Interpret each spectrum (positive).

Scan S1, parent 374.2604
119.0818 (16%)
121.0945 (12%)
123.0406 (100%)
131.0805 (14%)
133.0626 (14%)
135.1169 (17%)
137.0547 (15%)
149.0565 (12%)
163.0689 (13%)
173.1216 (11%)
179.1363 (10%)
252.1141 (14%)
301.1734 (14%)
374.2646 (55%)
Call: By mass alone: 135.1169 C10H15+, 131.0805 C5H11N2O2+. Retention time: 558 s.

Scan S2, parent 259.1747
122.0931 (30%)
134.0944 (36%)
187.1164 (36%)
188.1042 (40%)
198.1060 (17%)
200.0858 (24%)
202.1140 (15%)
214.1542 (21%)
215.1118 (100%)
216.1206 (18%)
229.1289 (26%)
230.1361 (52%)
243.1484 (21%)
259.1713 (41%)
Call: Precursor loses CH3NO to 214.1542. Formula candidates: C11H23N4O3+ (57% of fragment height). Retention time: 515 s.

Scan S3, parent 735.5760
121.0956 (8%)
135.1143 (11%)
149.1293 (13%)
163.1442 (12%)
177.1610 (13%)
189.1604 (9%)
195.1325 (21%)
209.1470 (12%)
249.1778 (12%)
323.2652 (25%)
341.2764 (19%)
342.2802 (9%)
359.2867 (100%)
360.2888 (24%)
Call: By mass alone: 121.0956 C4H13N2O2+. Retention time: 599 s.

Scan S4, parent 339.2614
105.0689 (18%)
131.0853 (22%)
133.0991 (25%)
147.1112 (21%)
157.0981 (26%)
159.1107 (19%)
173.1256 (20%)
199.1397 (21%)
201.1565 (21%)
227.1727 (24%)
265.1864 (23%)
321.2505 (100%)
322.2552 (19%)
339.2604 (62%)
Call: Precursor loses H2O to 321.2505. Formula candidates: C19H35N2O3+ (56% of fragment height). Top candidate: [M+H]+ of C19H34N2O3. If C19H35N2O3+: assigned ions: 321.2505 C19H33N2O2+, 157.0981 C7H13N2O2+, 147.1112 C6H15N2O2+, 131.0853 C10H11+, 105.0689 C8H9+. Retention time: 503 s.

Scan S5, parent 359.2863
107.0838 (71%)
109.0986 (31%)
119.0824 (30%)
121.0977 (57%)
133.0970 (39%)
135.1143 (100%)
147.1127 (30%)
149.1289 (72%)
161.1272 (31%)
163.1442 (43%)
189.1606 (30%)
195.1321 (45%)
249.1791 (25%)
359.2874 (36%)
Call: Not annotated. Retention time: 587 s.

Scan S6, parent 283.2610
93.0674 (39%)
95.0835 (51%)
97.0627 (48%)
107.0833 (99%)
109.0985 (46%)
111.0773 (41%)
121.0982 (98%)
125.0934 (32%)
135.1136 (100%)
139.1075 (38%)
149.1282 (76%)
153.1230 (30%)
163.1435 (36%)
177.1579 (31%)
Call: Ion formula probably C18H35O2+. A better scan would help confirm this. Much of the strong signal is not assigned to this ion. Retention time: 621 s.

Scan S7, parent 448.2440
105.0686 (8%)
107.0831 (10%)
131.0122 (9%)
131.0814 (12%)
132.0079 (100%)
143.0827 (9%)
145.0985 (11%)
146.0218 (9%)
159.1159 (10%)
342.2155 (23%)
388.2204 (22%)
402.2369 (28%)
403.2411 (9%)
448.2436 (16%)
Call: Precursor loses CH2O2 to 402.2369, C2H4O2 to 388.2204. Retention time: 498 s.

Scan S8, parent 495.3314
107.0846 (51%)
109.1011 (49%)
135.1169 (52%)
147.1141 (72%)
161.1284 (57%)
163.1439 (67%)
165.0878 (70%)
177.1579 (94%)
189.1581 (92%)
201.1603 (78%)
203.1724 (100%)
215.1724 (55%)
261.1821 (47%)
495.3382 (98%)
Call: By mass alone: 135.1169 C10H15+, 109.1011 C8H13+. Retention time: 575 s.

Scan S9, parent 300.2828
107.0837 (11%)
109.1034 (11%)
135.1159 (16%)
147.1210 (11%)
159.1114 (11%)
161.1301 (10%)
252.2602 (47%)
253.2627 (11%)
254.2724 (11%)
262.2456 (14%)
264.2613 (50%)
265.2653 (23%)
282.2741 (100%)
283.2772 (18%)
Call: Precursor loses 2 H2O to 264.2613. Retention time: 501 s.

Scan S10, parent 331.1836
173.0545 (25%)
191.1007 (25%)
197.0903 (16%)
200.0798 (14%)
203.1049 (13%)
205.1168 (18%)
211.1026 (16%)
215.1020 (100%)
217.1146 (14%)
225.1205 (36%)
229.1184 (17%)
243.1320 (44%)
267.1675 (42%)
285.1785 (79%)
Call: Precursor loses CH2O2 to 285.1785, CH2O2 + H2O to 267.1675. By mass alone: 173.0545 C6H9N2O4+. Formula candidates: C15H27N2O6+ (78% of fragment height). Retention time: 520 s.

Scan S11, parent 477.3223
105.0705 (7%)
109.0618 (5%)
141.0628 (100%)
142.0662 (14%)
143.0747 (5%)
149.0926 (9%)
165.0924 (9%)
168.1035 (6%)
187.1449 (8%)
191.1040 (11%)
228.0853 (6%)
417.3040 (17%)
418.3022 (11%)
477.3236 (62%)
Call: By mass alone: 105.0705 C8H9+. Retention time: 461 s.

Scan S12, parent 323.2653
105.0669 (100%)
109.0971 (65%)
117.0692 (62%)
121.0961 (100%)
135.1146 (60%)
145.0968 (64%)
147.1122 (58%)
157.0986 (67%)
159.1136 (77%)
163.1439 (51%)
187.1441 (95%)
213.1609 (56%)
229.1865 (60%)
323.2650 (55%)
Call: By mass alone: 121.0961 C4H13N2O2+. Retention time: 589 s.

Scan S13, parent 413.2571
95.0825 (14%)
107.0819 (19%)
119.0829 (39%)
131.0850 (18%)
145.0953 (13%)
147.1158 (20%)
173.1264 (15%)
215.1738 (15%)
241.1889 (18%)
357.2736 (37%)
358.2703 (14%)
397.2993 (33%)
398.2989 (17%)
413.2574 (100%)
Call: By mass alone: 131.0850 C10H11+. Retention time: 510 s.

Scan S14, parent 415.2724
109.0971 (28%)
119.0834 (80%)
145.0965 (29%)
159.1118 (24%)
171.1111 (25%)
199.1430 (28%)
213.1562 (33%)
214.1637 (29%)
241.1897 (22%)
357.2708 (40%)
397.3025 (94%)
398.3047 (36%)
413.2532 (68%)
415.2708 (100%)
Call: Unknown. Retention time: 513 s.

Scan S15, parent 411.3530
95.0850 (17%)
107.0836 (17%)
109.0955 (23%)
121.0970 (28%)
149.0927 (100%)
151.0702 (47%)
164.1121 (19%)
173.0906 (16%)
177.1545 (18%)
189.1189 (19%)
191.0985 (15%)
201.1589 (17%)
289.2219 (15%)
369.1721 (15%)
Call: By mass alone: 95.0850 C7H11+. Retention time: 592 s.

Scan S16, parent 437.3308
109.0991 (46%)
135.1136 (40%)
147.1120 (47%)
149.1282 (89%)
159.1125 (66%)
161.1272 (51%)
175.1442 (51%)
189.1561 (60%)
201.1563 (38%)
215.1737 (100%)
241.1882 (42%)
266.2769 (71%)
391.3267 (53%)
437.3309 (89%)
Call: Precursor loses CH2O2 to 391.3267. By mass alone: 147.1120 C6H15N2O2+. Retention time: 562 s.

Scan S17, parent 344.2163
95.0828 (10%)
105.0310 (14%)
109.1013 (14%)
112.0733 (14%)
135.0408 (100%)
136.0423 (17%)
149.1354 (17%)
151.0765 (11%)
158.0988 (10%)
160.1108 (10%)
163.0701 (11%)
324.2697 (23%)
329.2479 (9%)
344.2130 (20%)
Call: By mass alone: 109.1013 C8H13+. Retention time: 598 s.

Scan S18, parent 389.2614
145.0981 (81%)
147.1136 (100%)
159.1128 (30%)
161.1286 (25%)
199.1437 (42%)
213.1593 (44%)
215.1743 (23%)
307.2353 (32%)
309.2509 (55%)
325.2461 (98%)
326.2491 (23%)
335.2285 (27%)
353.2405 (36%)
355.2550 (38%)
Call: Precursor loses 2 H2O to 353.2405, 3 H2O to 335.2285, CH2O2 + H2O to 325.2461. Retention time: 480 s.

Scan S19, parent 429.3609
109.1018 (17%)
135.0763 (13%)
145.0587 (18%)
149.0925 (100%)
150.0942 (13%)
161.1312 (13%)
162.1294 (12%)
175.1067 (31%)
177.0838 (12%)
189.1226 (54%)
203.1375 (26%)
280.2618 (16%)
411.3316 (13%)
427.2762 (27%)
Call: By mass alone: 109.1018 C8H13+. Retention time: 554 s.

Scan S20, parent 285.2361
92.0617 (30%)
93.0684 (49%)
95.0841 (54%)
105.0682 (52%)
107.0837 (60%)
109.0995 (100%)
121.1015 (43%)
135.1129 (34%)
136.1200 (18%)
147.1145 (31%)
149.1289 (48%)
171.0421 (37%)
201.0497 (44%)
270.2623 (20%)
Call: No annotation. Retention time: 483 s.

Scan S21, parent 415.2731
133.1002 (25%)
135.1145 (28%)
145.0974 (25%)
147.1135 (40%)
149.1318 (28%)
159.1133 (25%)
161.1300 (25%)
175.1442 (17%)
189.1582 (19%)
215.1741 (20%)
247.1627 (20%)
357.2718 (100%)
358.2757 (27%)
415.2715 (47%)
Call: By mass alone: 149.1318 C11H17+. Retention time: 465 s.

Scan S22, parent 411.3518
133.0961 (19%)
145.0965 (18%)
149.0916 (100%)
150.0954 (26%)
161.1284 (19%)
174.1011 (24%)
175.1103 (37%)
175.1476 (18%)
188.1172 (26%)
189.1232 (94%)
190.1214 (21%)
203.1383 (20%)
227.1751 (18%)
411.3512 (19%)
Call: By mass alone: 133.0961 C5H13N2O2+. Retention time: 552 s.

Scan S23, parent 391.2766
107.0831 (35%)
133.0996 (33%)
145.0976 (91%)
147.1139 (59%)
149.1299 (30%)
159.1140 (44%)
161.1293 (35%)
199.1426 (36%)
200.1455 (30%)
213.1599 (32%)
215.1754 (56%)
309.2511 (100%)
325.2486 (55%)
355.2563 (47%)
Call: Precursor loses 2 H2O to 355.2563. Retention time: 488 s.

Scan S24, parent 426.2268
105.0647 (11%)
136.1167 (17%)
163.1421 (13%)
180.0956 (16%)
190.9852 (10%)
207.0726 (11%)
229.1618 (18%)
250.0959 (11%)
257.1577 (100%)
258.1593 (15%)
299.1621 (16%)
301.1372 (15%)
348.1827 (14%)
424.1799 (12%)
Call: By mass alone: 105.0647 C3H9N2O2+. Retention time: 443 s.

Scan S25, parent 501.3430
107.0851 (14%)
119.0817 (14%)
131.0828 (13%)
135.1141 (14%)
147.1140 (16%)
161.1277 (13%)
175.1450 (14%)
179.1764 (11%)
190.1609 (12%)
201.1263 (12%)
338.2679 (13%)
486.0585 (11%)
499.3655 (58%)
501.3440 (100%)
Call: By mass alone: 107.0851 C8H11+. Retention time: 533 s.

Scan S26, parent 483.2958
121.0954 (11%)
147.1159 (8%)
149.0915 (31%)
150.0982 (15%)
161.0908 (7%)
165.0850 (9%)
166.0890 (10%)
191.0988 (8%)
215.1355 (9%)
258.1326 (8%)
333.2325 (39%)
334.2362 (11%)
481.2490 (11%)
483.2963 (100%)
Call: By mass alone: 161.0908 C6H13N2O3+. Retention time: 525 s.

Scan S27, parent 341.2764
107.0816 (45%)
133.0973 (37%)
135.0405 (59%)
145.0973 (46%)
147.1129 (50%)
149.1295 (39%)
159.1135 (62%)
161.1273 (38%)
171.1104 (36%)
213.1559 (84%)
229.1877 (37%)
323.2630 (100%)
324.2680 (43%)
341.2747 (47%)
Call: No annotation. Retention time: 589 s.

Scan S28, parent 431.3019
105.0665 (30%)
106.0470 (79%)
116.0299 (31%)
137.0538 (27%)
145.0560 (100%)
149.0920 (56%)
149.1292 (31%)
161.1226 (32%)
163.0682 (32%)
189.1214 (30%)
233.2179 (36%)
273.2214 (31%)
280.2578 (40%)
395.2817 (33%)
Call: Precursor loses 2 H2O to 395.2817. Retention time: 558 s.

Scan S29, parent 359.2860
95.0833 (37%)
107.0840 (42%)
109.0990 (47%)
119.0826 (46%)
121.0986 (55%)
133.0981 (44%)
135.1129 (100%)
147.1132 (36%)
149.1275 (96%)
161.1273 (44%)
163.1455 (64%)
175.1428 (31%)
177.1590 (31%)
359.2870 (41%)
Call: By mass alone: 149.1275 C6H17N2O2+. Retention time: 613 s.

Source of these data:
The study covers: Homo sapiens, Rattus norvegicus
Mass spectrometer: maXis
Preparation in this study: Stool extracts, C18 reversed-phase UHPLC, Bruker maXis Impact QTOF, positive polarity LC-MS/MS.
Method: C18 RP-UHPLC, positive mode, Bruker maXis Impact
Material: stool
Data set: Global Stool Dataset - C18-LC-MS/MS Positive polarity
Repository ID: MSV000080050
